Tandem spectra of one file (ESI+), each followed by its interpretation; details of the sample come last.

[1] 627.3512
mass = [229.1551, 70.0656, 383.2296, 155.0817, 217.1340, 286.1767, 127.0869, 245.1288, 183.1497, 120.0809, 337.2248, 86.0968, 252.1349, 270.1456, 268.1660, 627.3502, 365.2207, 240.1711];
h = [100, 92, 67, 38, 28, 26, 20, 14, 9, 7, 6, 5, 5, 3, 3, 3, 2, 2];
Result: Likely Isoleucine, L-prolyl-phenylalanyl-prolylglycyl-prolyl-, CCC(C)C(NC(=O)C1CCCN1C(=O)CNC(=O)C1CCCN1C(=O)C(Cc1ccccc1)NC(=O)C1CCCN1)C(=O)O or a close isomer (C32H46N6O7, [M+H]+). (p = 0.74). Eluted at 313 s.
Peak formulas, by exact mass: m/z 70.0656 C4H8N+; m/z 86.0968 C5H12N+; m/z 120.0809 C8H10N+; m/z 127.0869 C6H11N2O+; m/z 155.0817 C7H11N2O2+; m/z 183.1497 C10H19N2O+; m/z 217.1340 C13H17N2O+; m/z 229.1551 C11H21N2O3+; m/z 245.1288 C14H17N2O2+; m/z 252.1349 C12H18N3O3+; m/z 286.1767 C13H24N3O4+; m/z 337.2248 C17H29N4O3+; m/z 383.2296 C18H31N4O5+; m/z 627.3502 C32H47N6O7+ precursor
Possible structures for C32H46N6O7 [M+H]+ (probability): Isoleucine, L-prolyl-phenylalanyl-prolylglycyl-prolyl-, CCC(C)C(NC(=O)C1CCCN1C(=O)CNC(=O)C1CCCN1C(=O)C(Cc1ccccc1)NC(=O)C1CCCN1)C(=O)O (0.74); not listed (0.26)

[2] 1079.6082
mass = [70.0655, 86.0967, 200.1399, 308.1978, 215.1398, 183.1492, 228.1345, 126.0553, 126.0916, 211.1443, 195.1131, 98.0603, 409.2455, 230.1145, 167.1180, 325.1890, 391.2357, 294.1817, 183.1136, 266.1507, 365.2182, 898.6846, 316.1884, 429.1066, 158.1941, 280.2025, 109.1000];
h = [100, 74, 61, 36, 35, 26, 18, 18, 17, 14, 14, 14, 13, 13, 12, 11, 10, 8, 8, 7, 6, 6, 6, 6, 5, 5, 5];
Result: Tentatively CCC(C)C(NC(=O)C(N)CC(N)=O)C(=O)N1CCCC1C(=O)N1CCCC1C(=O)NC(CC(C)C)C(=O)NC(C(=O)NC(CCC(N)=O)C(=O)NC(C(=O)N1CCCC1C(=O)NC(C(=O)O)C(C)C)C(C)O)C(C)O or a related isomer (C49H82N12O15, [M+H]+). (p = 0.52). Eluted at 309 s.
Peak formulas, by exact mass: m/z 70.0655 C4H8N+; m/z 86.0967 C5H12N+; m/z 98.0603 C5H8NO+; m/z 126.0553 C6H8NO2+; m/z 126.0916 C7H12NO+; m/z 167.1180 C9H15N2O+; m/z 183.1136 C9H15N2O2+; m/z 183.1492 C10H19N2O+; m/z 195.1131 C10H15N2O2+; m/z 200.1399 C9H18N3O2+; m/z 211.1443 C11H19N2O2+; m/z 215.1398 C10H19N2O3+; m/z 228.1345 C10H18N3O3+; m/z 266.1507 C13H20N3O3+; m/z 280.2025 C15H26N3O2+; m/z 294.1817 C15H24N3O3+; m/z 308.1978 C16H26N3O3+; m/z 316.1884 C15H22N7O+; m/z 325.1890 C16H21N8+
Possible structures for C49H82N12O15 [M+H]+ (probability): CCC(C)C(NC(=O)C(N)CC(N)=O)C(=O)N1CCCC1C(=O)N1CCCC1C(=O)NC(CC(C)C)C(=O)NC(C(=O)NC(CCC(N)=O)C(=O)NC(C(=O)N1CCCC1C(=O)NC(C(=O)O)C(C)C)C(C)O)C(C)O (0.25); not listed (0.75)

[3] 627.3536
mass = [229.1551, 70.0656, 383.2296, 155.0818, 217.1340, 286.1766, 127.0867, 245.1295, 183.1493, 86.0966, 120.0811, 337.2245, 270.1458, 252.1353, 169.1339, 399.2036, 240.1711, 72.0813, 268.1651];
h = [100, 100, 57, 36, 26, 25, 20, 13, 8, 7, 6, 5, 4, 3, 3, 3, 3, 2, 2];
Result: Likely Isoleucine, L-prolyl-phenylalanyl-prolylglycyl-prolyl-, CCC(C)C(NC(=O)C1CCCN1C(=O)CNC(=O)C1CCCN1C(=O)C(Cc1ccccc1)NC(=O)C1CCCN1)C(=O)O or a close isomer (C32H46N6O7, [M+H]+). (p = 0.74). Eluted at 310 s.
Peak formulas, by exact mass: m/z 70.0656 C4H8N+; m/z 86.0966 C5H12N+; m/z 120.0811 C8H10N+; m/z 127.0867 C6H11N2O+; m/z 155.0818 C7H11N2O2+; m/z 183.1493 C10H19N2O+; m/z 217.1340 C13H17N2O+; m/z 229.1551 C11H21N2O3+; m/z 245.1295 C14H17N2O2+; m/z 286.1766 C13H24N3O4+; m/z 337.2245 C17H29N4O3+; m/z 383.2296 C18H31N4O5+
Possible structures for C32H46N6O7 [M+H]+ (probability): Isoleucine, L-prolyl-phenylalanyl-prolylglycyl-prolyl-, CCC(C)C(NC(=O)C1CCCN1C(=O)CNC(=O)C1CCCN1C(=O)C(Cc1ccccc1)NC(=O)C1CCCN1)C(=O)O (0.74); not listed (0.26)

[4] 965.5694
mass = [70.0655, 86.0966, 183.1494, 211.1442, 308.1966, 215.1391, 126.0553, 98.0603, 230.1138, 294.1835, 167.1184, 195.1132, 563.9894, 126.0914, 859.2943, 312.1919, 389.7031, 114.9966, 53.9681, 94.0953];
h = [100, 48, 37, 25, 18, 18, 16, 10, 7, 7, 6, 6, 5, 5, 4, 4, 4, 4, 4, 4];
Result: Best ion formula, uncertain: C45H77N10O13+. (p = 0.61). Eluted at 310 s.
Peak formulas, by exact mass: m/z 70.0655 C4H8N+; m/z 86.0966 C5H12N+; m/z 98.0603 C5H8NO+; m/z 126.0553 C6H8NO2+; m/z 126.0914 C7H12NO+; m/z 167.1184 C9H15N2O+; m/z 183.1494 C10H19N2O+; m/z 195.1132 C10H15N2O2+; m/z 211.1442 C11H19N2O2+; m/z 215.1391 C10H19N2O3+; m/z 230.1138 C9H16N3O4+; m/z 308.1966 C16H26N3O3+; m/z 312.1919 C15H26N3O4+
Possible structures for C45H76N10O13 [M+H]+ (probability): CCC(C)C(N)C(=O)N1CCCC1C(=O)N1CCCC1C(=O)NC(CC(C)C)C(=O)NC(C(=O)NC(CCC(N)=O)C(=O)NC(C(=O)N1CCCC1C(=O)NC(C(=O)O)C(C)C)C(C)O)C(C)O (0.12); not listed (0.88)

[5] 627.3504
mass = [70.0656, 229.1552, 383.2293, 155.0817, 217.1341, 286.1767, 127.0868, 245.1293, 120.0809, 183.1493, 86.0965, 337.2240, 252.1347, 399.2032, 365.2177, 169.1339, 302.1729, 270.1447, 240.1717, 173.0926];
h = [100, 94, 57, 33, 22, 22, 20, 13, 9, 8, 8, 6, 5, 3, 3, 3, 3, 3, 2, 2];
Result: Likely Isoleucine, L-prolyl-phenylalanyl-prolylglycyl-prolyl-, CCC(C)C(NC(=O)C1CCCN1C(=O)CNC(=O)C1CCCN1C(=O)C(Cc1ccccc1)NC(=O)C1CCCN1)C(=O)O or a close isomer (C32H46N6O7, [M+H]+). Class: Polypeptides. (p = 0.74). Eluted at 310 s.
Peak formulas, by exact mass: m/z 70.0656 C4H8N+; m/z 86.0965 C5H12N+; m/z 120.0809 C8H10N+; m/z 127.0868 C6H11N2O+; m/z 155.0817 C7H11N2O2+; m/z 183.1493 C10H19N2O+; m/z 217.1341 C13H17N2O+; m/z 229.1552 C11H21N2O3+; m/z 245.1293 C14H17N2O2+; m/z 252.1347 C12H18N3O3+; m/z 286.1767 C13H24N3O4+; m/z 337.2240 C17H29N4O3+; m/z 383.2293 C18H31N4O5+
Possible structures for C32H46N6O7 [M+H]+ (probability): Isoleucine, L-prolyl-phenylalanyl-prolylglycyl-prolyl-, CCC(C)C(NC(=O)C1CCCN1C(=O)CNC(=O)C1CCCN1C(=O)C(Cc1ccccc1)NC(=O)C1CCCN1)C(=O)O (0.74); not listed (0.26)

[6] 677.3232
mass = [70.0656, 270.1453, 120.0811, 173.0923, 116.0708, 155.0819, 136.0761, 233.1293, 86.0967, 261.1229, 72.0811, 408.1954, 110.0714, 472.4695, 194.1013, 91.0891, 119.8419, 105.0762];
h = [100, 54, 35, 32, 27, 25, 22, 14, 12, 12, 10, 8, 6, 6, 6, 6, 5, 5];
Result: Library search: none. Formula: undetermined. Small ions: 173.0923 C7H13N2O3+, 155.0819 C7H11N2O2+, 136.0761 C8H10NO+, 120.0811 C8H10N+, 116.0708 C5H10NO2+, 110.0714 C5H8N3+, 86.0967 C5H12N+, 72.0811 C4H10N+, 70.0656 C4H8N+. Possible markers: 136.0761 (tyrosine immonium), 120.0811 (phenylalanine immonium), 70.0656 (proline immonium). Eluted at 315 s.

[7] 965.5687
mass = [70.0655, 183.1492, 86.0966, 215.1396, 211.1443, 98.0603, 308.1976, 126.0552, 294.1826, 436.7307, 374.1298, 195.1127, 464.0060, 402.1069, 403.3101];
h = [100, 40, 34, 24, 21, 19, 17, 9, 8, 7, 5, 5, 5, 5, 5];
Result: Best ion formula, uncertain: C45H77N10O13+. (p = 0.61). Eluted at 312 s.
Peak formulas, by exact mass: m/z 70.0655 C4H8N+; m/z 86.0966 C5H12N+; m/z 98.0603 C5H8NO+; m/z 126.0552 C6H8NO2+; m/z 183.1492 C10H19N2O+; m/z 195.1127 C10H15N2O2+; m/z 211.1443 C11H19N2O2+; m/z 215.1396 C10H19N2O3+; m/z 294.1826 C15H24N3O3+; m/z 308.1976 C16H26N3O3+; m/z 402.1069 C18H12N9O3+; m/z 403.3101 C28H39N2+
Possible structures for C45H76N10O13 [M+H]+ (probability): CCC(C)C(N)C(=O)N1CCCC1C(=O)N1CCCC1C(=O)NC(CC(C)C)C(=O)NC(C(=O)NC(CCC(N)=O)C(=O)NC(C(=O)N1CCCC1C(=O)NC(C(=O)O)C(C)C)C(C)O)C(C)O (0.12); not listed (0.88)

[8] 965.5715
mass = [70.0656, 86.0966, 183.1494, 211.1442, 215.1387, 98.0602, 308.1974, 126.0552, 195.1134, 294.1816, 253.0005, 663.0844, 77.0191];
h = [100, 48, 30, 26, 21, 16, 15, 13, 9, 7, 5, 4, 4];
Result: Best ion formula, uncertain: C45H77N10O13+. (p = 0.61). Eluted at 311 s.
Peak formulas, by exact mass: m/z 70.0656 C4H8N+; m/z 86.0966 C5H12N+; m/z 98.0602 C5H8NO+; m/z 126.0552 C6H8NO2+; m/z 183.1494 C10H19N2O+; m/z 195.1134 C10H15N2O2+; m/z 211.1442 C11H19N2O2+; m/z 215.1387 C10H19N2O3+; m/z 294.1816 C15H24N3O3+; m/z 308.1974 C16H26N3O3+
Possible structures for C45H76N10O13 [M+H]+ (probability): CCC(C)C(N)C(=O)N1CCCC1C(=O)N1CCCC1C(=O)NC(CC(C)C)C(=O)NC(C(=O)NC(CCC(N)=O)C(=O)NC(C(=O)N1CCCC1C(=O)NC(C(=O)O)C(C)C)C(C)O)C(C)O (0.12); not listed (0.88)

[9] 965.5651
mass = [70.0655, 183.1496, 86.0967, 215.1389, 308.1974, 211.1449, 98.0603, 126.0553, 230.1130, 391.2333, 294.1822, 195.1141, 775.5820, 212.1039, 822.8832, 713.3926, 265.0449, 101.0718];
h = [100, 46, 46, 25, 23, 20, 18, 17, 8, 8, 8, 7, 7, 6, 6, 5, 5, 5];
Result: Best ion formula, uncertain: C45H77N10O13+. (p = 0.61). Eluted at 311 s.
Peak formulas, by exact mass: m/z 70.0655 C4H8N+; m/z 86.0967 C5H12N+; m/z 98.0603 C5H8NO+; m/z 101.0718 C4H9N2O+; m/z 126.0553 C6H8NO2+; m/z 183.1496 C10H19N2O+; m/z 195.1141 C10H15N2O2+; m/z 211.1449 C11H19N2O2+; m/z 212.1039 C9H14N3O3+; m/z 215.1389 C10H19N2O3+; m/z 294.1822 C15H24N3O3+; m/z 308.1974 C16H26N3O3+; m/z 775.5820 C41H75N8O6+
Possible structures for C45H76N10O13 [M+H]+ (probability): CCC(C)C(N)C(=O)N1CCCC1C(=O)N1CCCC1C(=O)NC(CC(C)C)C(=O)NC(C(=O)NC(CCC(N)=O)C(=O)NC(C(=O)N1CCCC1C(=O)NC(C(=O)O)C(C)C)C(C)O)C(C)O (0.12); not listed (0.88)

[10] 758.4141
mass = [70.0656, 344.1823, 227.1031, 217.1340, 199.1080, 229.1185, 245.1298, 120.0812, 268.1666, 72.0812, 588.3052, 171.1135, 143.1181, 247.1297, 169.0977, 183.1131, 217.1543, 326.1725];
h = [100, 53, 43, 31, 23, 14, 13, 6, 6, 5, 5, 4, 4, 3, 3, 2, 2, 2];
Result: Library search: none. Formula: undetermined. Small ions: 120.0812 C8H10N+, 70.0656 C4H8N+. Possible markers: 70.0656 (proline immonium). Eluted at 313 s.

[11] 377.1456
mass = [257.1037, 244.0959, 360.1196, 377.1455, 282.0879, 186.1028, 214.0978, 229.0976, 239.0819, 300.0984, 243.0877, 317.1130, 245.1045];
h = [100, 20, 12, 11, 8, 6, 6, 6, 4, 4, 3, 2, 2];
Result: [M+H]+ of C17H20N4O6, probably Riboflavin, Cc1cc2nc3c(=O)[nH]c(=O)nc-3n(CC(O)C(O)C(O)CO)c2cc1C. (p = 0.81). Eluted at 311 s.
Peak formulas, by exact mass: m/z 186.1028 C11H12N3+; m/z 214.0978 C12H12N3O+; m/z 229.0976 C13H13N2O2+; m/z 244.0959 C12H12N4O2+•; m/z 257.1037 C13H13N4O2+; m/z 282.0879 C15H12N3O3+ (C2H9NO3 lost); m/z 360.1196 C17H18N3O6+ (NH3 lost); m/z 377.1455 C17H21N4O6+ precursor
Possible structures for C17H20N4O6 [M+H]+ (probability): Riboflavin, Cc1cc2nc3c(=O)[nH]c(=O)nc-3n(CC(O)C(O)C(O)CO)c2cc1C (0.81); not listed (0.19)

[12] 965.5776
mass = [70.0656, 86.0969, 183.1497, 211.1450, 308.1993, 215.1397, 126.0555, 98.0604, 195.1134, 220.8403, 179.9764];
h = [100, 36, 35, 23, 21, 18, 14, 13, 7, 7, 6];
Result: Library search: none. Formula: undetermined. Small ions: 126.0555 C6H8NO2+, 98.0604 C5H8NO+, 86.0969 C5H12N+, 70.0656 C4H8N+. Possible markers: 86.0969 (leucine or isoleucine immonium), 70.0656 (proline immonium). Eluted at 315 s.

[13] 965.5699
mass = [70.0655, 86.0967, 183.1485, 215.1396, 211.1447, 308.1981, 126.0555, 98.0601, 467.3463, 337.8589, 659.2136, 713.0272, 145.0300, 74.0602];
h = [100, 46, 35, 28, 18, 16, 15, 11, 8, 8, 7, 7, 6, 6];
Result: Best ion formula, uncertain: C45H77N10O13+. (p = 0.61). Eluted at 316 s.
Peak formulas, by exact mass: m/z 70.0655 C4H8N+; m/z 74.0602 C3H8NO+; m/z 86.0967 C5H12N+; m/z 98.0601 C5H8NO+; m/z 126.0555 C6H8NO2+; m/z 211.1447 C11H19N2O2+; m/z 215.1396 C10H19N2O3+; m/z 308.1981 C16H26N3O3+
Possible structures for C45H76N10O13 [M+H]+ (probability): CCC(C)C(N)C(=O)N1CCCC1C(=O)N1CCCC1C(=O)NC(CC(C)C)C(=O)NC(C(=O)NC(CCC(N)=O)C(=O)NC(C(=O)N1CCCC1C(=O)NC(C(=O)O)C(C)C)C(C)O)C(C)O (0.12); not listed (0.88)

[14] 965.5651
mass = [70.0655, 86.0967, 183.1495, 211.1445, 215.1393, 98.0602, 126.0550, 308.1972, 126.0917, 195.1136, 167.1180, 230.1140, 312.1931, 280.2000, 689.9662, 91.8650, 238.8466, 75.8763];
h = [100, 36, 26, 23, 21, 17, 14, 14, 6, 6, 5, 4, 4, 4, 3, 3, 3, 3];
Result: Best ion formula, uncertain: C45H77N10O13+. (p = 0.61). Eluted at 308 s.
Peak formulas, by exact mass: m/z 70.0655 C4H8N+; m/z 86.0967 C5H12N+; m/z 98.0602 C5H8NO+; m/z 126.0550 C6H8NO2+; m/z 126.0917 C7H12NO+; m/z 167.1180 C9H15N2O+; m/z 183.1495 C10H19N2O+; m/z 195.1136 C10H15N2O2+; m/z 211.1445 C11H19N2O2+; m/z 215.1393 C10H19N2O3+; m/z 308.1972 C16H26N3O3+
Possible structures for C45H76N10O13 [M+H]+ (probability): CCC(C)C(N)C(=O)N1CCCC1C(=O)N1CCCC1C(=O)NC(CC(C)C)C(=O)NC(C(=O)NC(CCC(N)=O)C(=O)NC(C(=O)N1CCCC1C(=O)NC(C(=O)O)C(C)C)C(C)O)C(C)O (0.12); not listed (0.88)

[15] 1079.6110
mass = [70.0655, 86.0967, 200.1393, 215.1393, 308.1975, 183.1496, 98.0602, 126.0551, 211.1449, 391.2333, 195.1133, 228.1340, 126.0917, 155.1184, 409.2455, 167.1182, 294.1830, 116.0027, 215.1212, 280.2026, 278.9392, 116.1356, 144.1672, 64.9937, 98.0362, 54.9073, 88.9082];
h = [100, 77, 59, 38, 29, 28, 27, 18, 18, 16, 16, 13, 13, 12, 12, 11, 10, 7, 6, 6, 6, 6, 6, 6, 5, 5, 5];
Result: Tentatively CCC(C)C(NC(=O)C(N)CC(N)=O)C(=O)N1CCCC1C(=O)N1CCCC1C(=O)NC(CC(C)C)C(=O)NC(C(=O)NC(CCC(N)=O)C(=O)NC(C(=O)N1CCCC1C(=O)NC(C(=O)O)C(C)C)C(C)O)C(C)O or a related isomer (C49H82N12O15, [M+H]+). (p = 0.52). Eluted at 310 s.
Peak formulas, by exact mass: m/z 70.0655 C4H8N+; m/z 86.0967 C5H12N+; m/z 98.0602 C5H8NO+; m/z 126.0551 C6H8NO2+; m/z 126.0917 C7H12NO+; m/z 155.1184 C8H15N2O+; m/z 167.1182 C9H15N2O+; m/z 183.1496 C10H19N2O+; m/z 195.1133 C10H15N2O2+; m/z 200.1393 C9H18N3O2+; m/z 211.1449 C11H19N2O2+; m/z 215.1393 C10H19N2O3+; m/z 228.1340 C10H18N3O3+; m/z 280.2026 C15H26N3O2+; m/z 308.1975 C16H26N3O3+
Possible structures for C49H82N12O15 [M+H]+ (probability): CCC(C)C(NC(=O)C(N)CC(N)=O)C(=O)N1CCCC1C(=O)N1CCCC1C(=O)NC(CC(C)C)C(=O)NC(C(=O)NC(CCC(N)=O)C(=O)NC(C(=O)N1CCCC1C(=O)NC(C(=O)O)C(C)C)C(C)O)C(C)O (0.25); not listed (0.75)

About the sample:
Sample origin: Clostridium sp
Instrument: Q Exactive
This injection: method: C18 reverse phase, positive mode, Q Exactive; extract: methanol-water (1:1); time: 120 h; setting: anaerobic culture; medium: diluted BHI (5x) with added chemical compounds
Project: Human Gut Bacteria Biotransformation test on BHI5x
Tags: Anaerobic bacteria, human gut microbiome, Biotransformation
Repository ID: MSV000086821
